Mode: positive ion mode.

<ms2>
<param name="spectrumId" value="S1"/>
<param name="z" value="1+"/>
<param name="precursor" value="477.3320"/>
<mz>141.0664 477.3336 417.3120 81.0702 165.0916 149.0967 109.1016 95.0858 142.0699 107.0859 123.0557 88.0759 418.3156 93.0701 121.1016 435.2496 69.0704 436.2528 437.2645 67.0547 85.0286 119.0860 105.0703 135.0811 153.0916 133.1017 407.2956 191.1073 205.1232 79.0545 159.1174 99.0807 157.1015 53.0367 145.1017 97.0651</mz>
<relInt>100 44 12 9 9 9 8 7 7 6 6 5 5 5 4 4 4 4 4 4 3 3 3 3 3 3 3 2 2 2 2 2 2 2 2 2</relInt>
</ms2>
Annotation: Ranked ion formulas (unconfirmed): C27H45N2O5+, score 0.19. Neutral losses: C2H4O2 to 417.3120. Small ions: 165.0916 C10H13O2+, 149.0967 C10H13O+, 141.0664 C6H9N2O2+, 123.0557 C6H7N2O+, 109.1016 C8H13+, 107.0859 C8H11+, 95.0858 C7H11+, 81.0702 C6H9+. Observed at 278 s.

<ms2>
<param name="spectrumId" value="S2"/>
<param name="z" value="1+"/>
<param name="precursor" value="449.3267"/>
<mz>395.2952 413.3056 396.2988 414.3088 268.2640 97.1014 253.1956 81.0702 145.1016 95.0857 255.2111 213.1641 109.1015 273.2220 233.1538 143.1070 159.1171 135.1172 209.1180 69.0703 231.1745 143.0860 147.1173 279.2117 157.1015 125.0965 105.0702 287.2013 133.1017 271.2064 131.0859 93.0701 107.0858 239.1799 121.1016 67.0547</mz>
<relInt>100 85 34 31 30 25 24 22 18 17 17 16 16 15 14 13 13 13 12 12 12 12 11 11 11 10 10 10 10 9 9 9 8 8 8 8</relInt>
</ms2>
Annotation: Neutral losses: 2 H2O to 413.3056, 3 H2O to 395.2952. Small ions: 159.1171 C12H15+, 157.1015 C12H13+, 147.1173 C11H15+, 145.1016 C11H13+, 143.1070 C8H15O2+, 143.0860 C11H11+, 135.1172 C10H15+, 133.1017 C10H13+, 131.0859 C10H11+, 125.0965 C8H13O+, 121.1016 C9H13+, 109.1015 C8H13+, 107.0858 C8H11+, 105.0702 C8H9+, 97.1014 C7H13+, 95.0857 C7H11+, 93.0701 C7H9+, 81.0702 C6H9+, 69.0703 C5H9+, 67.0547 C5H7+. Observed at 282 s.

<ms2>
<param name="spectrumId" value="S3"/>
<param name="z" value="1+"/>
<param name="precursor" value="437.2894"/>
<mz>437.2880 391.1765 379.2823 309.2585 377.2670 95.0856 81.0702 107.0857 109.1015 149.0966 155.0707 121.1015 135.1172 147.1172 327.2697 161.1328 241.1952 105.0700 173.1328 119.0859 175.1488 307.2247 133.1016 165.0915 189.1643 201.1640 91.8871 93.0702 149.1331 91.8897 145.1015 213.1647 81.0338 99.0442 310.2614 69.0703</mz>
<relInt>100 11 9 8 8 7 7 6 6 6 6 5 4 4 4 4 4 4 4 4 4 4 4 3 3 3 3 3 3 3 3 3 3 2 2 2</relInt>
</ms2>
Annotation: Small ions: 173.1328 C13H17+, 161.1328 C12H17+, 155.0707 C8H11O3+, 149.1331 C11H17+, 149.0966 C10H13O+, 147.1172 C11H15+, 145.1015 C11H13+, 135.1172 C10H15+, 133.1016 C10H13+, 121.1015 C9H13+, 119.0859 C9H11+, 109.1015 C8H13+, 107.0857 C8H11+, 105.0700 C8H9+, 99.0442 C5H7O2+, 95.0856 C7H11+, 93.0702 C7H9+, 81.0702 C6H9+, 81.0338 C5H5O+, 69.0703 C5H9+. Observed at 285 s.

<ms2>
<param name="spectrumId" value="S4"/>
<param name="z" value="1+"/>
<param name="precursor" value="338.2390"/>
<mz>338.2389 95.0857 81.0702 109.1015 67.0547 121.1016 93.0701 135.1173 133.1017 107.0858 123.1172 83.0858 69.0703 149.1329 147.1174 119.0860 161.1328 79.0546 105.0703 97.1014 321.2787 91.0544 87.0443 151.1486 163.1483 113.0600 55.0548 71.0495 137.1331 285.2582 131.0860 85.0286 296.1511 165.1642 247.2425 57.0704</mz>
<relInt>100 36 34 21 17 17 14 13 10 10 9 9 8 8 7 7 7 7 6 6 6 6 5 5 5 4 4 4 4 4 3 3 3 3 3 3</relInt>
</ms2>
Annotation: Small ions: 137.1331 C10H17+, 135.1173 C10H15+, 133.1017 C10H13+, 131.0860 C10H11+, 123.1172 C9H15+, 121.1016 C9H13+, 119.0860 C9H11+, 113.0600 C6H9O2+, 109.1015 C8H13+, 107.0858 C8H11+, 105.0703 C8H9+, 97.1014 C7H13+, 95.0857 C7H11+, 93.0701 C7H9+, 91.0544 C7H7+, 87.0443 C4H7O2+, 85.0286 C4H5O2+, 83.0858 C6H11+, 81.0702 C6H9+, 79.0546 C6H7+, 71.0495 C4H7O+, 69.0703 C5H9+, 67.0547 C5H7+, 57.0704 C4H9+, 55.0548 C4H7+. Observed at 289 s.

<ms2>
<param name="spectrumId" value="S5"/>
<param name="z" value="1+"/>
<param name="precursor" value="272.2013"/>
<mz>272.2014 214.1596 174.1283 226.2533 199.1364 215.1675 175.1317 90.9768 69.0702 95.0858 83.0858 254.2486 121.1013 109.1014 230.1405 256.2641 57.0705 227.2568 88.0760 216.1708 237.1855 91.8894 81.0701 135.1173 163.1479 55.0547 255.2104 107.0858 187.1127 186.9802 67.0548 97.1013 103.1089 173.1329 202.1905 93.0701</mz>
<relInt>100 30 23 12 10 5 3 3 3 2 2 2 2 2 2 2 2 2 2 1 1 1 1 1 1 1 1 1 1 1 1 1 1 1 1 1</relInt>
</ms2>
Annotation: Ion C18H26NO+, likely [M+H]+ of C18H25NO; structure open. Confidence 0.76. Observed at 290 s.
Fragment ions: 55.0547 = C4H7+ | 57.0705 = C4H9+ | 69.0702 = C5H9+ | 81.0701 = C6H9+ | 83.0858 = C6H11+ | 88.0760 = C4H10NO+ | 95.0858 = C7H11+ | 109.1014 = C8H13+ | 121.1013 = C9H13+ | 135.1173 = C10H15+ | 163.1479 = C12H19+ | 174.1283 = C12H16N+ | 199.1364 = C14H17N+• | 214.1596 = C15H20N+ | 215.1675 = C15H21N+• | 272.2014 = C18H26NO+ precursor

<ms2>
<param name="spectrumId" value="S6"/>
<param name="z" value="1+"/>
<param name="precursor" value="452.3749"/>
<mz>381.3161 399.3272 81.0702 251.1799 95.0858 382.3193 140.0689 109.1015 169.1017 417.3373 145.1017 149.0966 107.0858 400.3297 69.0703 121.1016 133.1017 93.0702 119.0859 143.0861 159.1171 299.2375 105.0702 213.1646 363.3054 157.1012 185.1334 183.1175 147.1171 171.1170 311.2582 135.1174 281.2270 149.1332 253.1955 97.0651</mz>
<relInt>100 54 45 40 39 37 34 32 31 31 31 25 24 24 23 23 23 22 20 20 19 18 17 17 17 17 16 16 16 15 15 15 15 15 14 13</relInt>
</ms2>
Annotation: Ion C27H50NO4+, likely [M+NH4]+ of C27H46O4; structure open. Class: Steroids and steroid derivatives. Confidence 0.92. Observed at 290 s.
Ranked candidates for C27H46O4 [M+NH4]+: 3alpha,7alpha,12alpha-trihydroxy-5beta-cholestan-26-al, CC(C=O)CCCC(C)C1CCC2C3C(O)CC4CC(O)CCC4(C)C3CC(O)C12C, p=0.12 | 5-Cholestene-3beta,7alpha,12alpha,25-tetrol, CC(CCCC(C)(C)O)C1CCC2C3C(O)C=C4CC(O)CCC4(C)C3CC(O)C12C, p=0.04 | CC(CCC(O)C(C)(C)O)C1CCC2C3C(O)CC4CC(=O)CCC4(C)C3CCC12C, p=0.03 | not listed, p=0.81
Fragment ions: 69.0703 = C5H9+ | 81.0702 = C6H9+ | 93.0702 = C7H9+ | 95.0858 = C7H11+ | 97.0651 = C6H9O+ | 105.0702 = C8H9+ | 107.0858 = C8H11+ | 109.1015 = C8H13+ | 119.0859 = C9H11+ | 121.1016 = C9H13+ | 133.1017 = C10H13+ | 135.1174 = C10H15+ | 143.0861 = C11H11+ | 145.1017 = C11H13+ | 147.1171 = C11H15+ | 149.0966 = C10H13O+ | 149.1332 = C11H17+ | 157.1012 = C12H13+ | 159.1171 = C12H15+ | 169.1017 = C13H13+ | 171.1170 = C13H15+ | 183.1175 = C14H15+ | 185.1334 = C14H17+ | 213.1646 = C16H21+ | 311.2582 = C19H35O3+ | 363.3054 = C27H39+ | 381.3161 = C27H41O+ | 399.3272 = C27H43O2+ | 417.3373 = C27H45O3+

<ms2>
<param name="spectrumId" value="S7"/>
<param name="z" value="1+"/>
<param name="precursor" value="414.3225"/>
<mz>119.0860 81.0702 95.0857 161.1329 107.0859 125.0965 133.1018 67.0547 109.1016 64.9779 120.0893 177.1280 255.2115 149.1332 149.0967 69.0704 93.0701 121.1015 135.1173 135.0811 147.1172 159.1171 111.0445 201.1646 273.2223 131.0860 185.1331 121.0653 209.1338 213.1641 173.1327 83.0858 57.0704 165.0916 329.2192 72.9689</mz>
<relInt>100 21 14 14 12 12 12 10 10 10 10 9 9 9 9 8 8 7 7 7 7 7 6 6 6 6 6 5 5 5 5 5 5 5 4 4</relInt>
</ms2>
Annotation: Tentatively Radiclonic acid, CCC(C)CC(C)CC(CO)CC(C)C=C(C)C=C(CC(C)C(=O)O)C(=O)O or a related isomer (C23H40O5, [M+NH4]+). Confidence 0.54. Observed at 292 s.
Ranked candidates for C23H40O5 [M+NH4]+: Radiclonic acid, CCC(C)CC(C)CC(CO)CC(C)C=C(C)C=C(CC(C)C(=O)O)C(=O)O, p=0.54 | COC(CC(C)(CCC1(C)C(C)CCC2(C)C(C(=O)O)=CCCC21)OC)OC, p=0.05 | not listed, p=0.41
Fragment ions: 57.0704 = C4H9+ | 67.0547 = C5H7+ | 69.0704 = C5H9+ | 81.0702 = C6H9+ | 83.0858 = C6H11+ | 93.0701 = C7H9+ | 95.0857 = C7H11+ | 107.0859 = C8H11+ | 109.1016 = C8H13+ | 111.0445 = C6H7O2+ | 119.0860 = C9H11+ | 121.0653 = C8H9O+ | 121.1015 = C9H13+ | 125.0965 = C8H13O+ | 131.0860 = C10H11+ | 133.1018 = C10H13+ | 135.0811 = C9H11O+ | 135.1173 = C10H15+ | 147.1172 = C11H15+ | 149.0967 = C10H13O+ | 149.1332 = C11H17+ | 159.1171 = C12H15+ | 161.1329 = C12H17+ | 165.0916 = C10H13O2+ | 173.1327 = C13H17+ | 177.1280 = C12H17O+ | 185.1331 = C14H17+ | 201.1646 = C15H21+ | 209.1338 = C16H17+ | 213.1641 = C16H21+

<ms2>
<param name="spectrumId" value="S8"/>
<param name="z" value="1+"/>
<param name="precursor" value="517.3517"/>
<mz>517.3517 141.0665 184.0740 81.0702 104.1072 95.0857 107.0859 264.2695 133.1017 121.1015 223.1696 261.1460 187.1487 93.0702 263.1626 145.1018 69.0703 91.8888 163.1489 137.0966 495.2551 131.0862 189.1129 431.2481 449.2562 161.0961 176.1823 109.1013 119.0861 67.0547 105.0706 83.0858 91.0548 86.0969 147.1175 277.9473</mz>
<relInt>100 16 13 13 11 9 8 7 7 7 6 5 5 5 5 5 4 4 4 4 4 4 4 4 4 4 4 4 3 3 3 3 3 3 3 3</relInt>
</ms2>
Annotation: Small ions: 163.1489 C12H19+, 161.0961 C11H13O+, 147.1175 C11H15+, 145.1018 C11H13+, 141.0665 C6H9N2O2+, 137.0966 C9H13O+, 133.1017 C10H13+, 131.0862 C10H11+, 121.1015 C9H13+, 119.0861 C9H11+, 109.1013 C8H13+, 107.0859 C8H11+, 105.0706 C8H9+, 104.1072 C5H14NO+, 95.0857 C7H11+, 93.0702 C7H9+, 91.0548 C7H7+, 86.0969 C5H12N+, 83.0858 C6H11+, 81.0702 C6H9+, 69.0703 C5H9+, 67.0547 C5H7+. Observed at 294 s.

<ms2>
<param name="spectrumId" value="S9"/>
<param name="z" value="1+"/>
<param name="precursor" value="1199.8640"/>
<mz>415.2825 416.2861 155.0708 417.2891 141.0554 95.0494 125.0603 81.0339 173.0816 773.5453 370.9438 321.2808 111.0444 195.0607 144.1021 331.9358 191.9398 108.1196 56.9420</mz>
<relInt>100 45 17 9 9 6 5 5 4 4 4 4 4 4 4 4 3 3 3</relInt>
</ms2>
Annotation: Small ions: 155.0708 C8H11O3+, 141.0554 C7H9O3+, 125.0603 C7H9O2+, 95.0494 C6H7O+, 81.0339 C5H5O+. Observed at 297 s.

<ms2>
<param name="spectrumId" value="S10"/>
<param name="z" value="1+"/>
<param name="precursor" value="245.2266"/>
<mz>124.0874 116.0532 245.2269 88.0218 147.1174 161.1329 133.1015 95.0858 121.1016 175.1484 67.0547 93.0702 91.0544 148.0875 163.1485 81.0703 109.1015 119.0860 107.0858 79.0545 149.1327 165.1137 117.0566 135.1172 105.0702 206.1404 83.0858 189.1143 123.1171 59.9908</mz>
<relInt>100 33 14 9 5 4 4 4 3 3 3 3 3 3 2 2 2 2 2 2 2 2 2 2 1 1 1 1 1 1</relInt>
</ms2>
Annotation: Ion formula C18H29+; adduct and structure open. Some main peaks are unassigned, so the spectrum may be mixed. Observed at 298 s.

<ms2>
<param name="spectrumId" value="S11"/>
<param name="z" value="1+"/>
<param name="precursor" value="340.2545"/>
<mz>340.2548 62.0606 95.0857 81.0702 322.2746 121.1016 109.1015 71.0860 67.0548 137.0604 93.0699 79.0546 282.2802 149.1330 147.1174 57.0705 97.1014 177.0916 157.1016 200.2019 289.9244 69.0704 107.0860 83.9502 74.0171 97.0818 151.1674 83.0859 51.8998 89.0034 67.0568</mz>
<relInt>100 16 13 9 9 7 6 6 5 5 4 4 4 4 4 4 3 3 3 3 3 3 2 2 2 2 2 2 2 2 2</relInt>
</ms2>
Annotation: Ion formula probably C18H36NaO4+. What was isolated is the M+1 isotope of that ion. Confidence 0.62. Observed at 302 s.

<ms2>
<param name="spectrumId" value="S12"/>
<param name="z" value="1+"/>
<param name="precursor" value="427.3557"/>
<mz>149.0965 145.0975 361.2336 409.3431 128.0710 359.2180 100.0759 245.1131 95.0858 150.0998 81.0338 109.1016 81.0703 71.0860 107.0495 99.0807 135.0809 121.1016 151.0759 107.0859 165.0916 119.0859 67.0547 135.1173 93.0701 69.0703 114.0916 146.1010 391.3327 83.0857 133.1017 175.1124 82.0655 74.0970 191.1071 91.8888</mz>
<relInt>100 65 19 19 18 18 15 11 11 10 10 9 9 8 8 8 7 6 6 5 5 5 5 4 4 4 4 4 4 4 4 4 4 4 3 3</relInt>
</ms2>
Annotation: Small ions: 151.0759 C9H11O2+, 149.0965 C10H13O+, 145.0975 C6H13N2O2+, 135.0809 C9H11O+, 128.0710 C6H10NO2+, 121.1016 C9H13+, 109.1016 C8H13+, 107.0859 C8H11+, 107.0495 C7H7O+, 100.0759 C5H10NO+, 99.0807 C6H11O+, 95.0858 C7H11+, 81.0703 C6H9+, 81.0338 C5H5O+, 71.0860 C5H11+. Observed at 303 s.

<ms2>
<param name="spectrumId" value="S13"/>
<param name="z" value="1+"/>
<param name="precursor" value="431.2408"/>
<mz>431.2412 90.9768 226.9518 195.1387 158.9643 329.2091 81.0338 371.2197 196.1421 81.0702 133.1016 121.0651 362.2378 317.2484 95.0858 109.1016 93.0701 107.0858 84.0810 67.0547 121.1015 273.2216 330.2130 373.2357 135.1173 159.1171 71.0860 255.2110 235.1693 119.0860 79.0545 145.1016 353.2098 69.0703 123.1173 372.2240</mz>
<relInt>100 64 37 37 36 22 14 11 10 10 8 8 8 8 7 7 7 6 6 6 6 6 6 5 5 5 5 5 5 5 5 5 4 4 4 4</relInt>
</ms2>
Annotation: Ion formula probably C23H36NaO6+. Observed at 304 s.

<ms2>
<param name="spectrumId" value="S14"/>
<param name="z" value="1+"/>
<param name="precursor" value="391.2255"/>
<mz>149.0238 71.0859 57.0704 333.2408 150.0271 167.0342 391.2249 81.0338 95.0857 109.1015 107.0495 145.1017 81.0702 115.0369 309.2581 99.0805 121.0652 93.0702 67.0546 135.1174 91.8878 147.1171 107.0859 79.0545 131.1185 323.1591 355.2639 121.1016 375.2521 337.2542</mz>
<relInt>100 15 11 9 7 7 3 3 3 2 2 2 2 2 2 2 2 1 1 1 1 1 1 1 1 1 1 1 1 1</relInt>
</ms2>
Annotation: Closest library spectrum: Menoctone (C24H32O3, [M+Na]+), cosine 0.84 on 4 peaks; too weak to name it. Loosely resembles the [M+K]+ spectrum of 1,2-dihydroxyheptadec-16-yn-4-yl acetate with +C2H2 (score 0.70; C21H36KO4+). Ranked ion formulas (unconfirmed): C19H36O6P+, score 0.38. Small ions: 71.0859 C5H11+, 57.0704 C4H9+. Observed at 305 s.

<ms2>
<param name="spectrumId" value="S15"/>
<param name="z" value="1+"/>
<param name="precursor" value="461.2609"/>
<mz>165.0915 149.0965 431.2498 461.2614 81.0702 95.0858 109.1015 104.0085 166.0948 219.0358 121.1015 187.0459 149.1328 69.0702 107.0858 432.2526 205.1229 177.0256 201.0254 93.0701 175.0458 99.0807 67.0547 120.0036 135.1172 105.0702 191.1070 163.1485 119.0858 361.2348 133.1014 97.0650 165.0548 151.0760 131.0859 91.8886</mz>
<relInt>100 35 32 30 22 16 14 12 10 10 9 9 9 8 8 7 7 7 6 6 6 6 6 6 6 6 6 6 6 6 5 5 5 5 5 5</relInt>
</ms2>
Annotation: Neutral losses: CH2O to 431.2498. Small ions: 165.0915 C10H13O2+, 163.1485 C12H19+, 149.1328 C11H17+, 149.0965 C10H13O+, 135.1172 C10H15+, 133.1014 C10H13+, 121.1015 C9H13+, 119.0858 C9H11+, 109.1015 C8H13+, 107.0858 C8H11+, 105.0702 C8H9+, 99.0807 C6H11O+, 97.0650 C6H9O+, 95.0858 C7H11+, 93.0701 C7H9+, 81.0702 C6H9+, 69.0702 C5H9+, 67.0547 C5H7+. Observed at 309 s.

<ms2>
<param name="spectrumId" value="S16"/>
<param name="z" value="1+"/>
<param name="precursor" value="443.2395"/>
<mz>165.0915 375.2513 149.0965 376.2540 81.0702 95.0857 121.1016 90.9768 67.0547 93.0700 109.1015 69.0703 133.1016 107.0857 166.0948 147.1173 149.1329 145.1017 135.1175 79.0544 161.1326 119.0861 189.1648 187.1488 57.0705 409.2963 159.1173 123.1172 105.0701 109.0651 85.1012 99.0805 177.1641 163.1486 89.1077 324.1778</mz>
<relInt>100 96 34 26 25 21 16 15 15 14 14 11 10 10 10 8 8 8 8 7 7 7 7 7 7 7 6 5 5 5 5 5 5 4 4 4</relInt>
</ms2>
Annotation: Ion formula probably C24H36NaO6+. This spectrum alone may not be enough to confirm it. Confidence 0.55. Observed at 310 s.
Fragment ions: 57.0705 = C4H9+ | 67.0547 = C5H7+ | 69.0703 = C5H9+ | 79.0544 = C6H7+ | 81.0702 = C6H9+ | 85.1012 = C6H13+ | 93.0700 = C7H9+ | 95.0857 = C7H11+ | 99.0805 = C6H11O+ | 105.0701 = C8H9+ | 107.0857 = C8H11+ | 109.0651 = C7H9O+ | 109.1015 = C8H13+ | 119.0861 = C9H11+ | 121.1016 = C9H13+ | 123.1172 = C9H15+ | 133.1016 = C10H13+ | 135.1175 = C10H15+ | 145.1017 = C11H13+ | 147.1173 = C11H15+ | 149.0965 = C10H13O+ | 149.1329 = C11H17+ | 159.1173 = C12H15+ | 161.1326 = C12H17+ | 163.1486 = C12H19+ | 165.0915 = C10H13O2+ | 177.1641 = C13H21+ | 187.1488 = C14H19+ | 189.1648 = C14H21+

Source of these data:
Organism or sample type: Homo sapiens
MS platform: Q Exactive
Study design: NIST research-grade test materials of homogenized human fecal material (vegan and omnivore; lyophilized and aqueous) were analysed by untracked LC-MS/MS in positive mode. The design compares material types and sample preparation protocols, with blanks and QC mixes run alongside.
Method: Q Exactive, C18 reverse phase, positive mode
Extract: methanol-water (1:1)
Material: feces
Treatment: omnivore diet
Material form: lyophilized
Title: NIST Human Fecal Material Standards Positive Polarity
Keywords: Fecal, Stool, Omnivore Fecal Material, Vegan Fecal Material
